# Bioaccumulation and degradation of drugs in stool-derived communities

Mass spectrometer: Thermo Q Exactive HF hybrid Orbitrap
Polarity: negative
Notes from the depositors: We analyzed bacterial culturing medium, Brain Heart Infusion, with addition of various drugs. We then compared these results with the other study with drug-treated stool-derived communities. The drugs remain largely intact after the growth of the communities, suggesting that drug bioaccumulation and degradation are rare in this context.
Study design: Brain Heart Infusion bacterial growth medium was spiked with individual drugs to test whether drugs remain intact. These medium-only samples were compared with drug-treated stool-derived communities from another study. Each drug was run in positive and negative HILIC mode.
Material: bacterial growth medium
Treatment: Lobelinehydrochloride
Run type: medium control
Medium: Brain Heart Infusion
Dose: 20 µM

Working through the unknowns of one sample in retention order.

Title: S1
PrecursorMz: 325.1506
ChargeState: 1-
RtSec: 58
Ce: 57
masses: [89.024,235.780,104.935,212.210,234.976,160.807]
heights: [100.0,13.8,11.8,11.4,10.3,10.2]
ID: Formula candidates: C13H25O9- (37% of fragment height).

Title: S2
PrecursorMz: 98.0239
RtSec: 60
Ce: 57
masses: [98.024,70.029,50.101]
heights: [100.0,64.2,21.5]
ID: Tentative composition C4H4NO2-. Possibly formed in the source.
Peaks:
- m/z 70.029 C3H4NO- (loss of CO)
- m/z 98.024 C4H4NO2- precursor

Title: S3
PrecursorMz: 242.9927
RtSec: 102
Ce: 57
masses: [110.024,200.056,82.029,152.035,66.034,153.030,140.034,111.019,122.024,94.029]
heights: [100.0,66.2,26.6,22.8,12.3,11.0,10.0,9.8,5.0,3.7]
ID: Not annotated. The spectrum may be mixed.
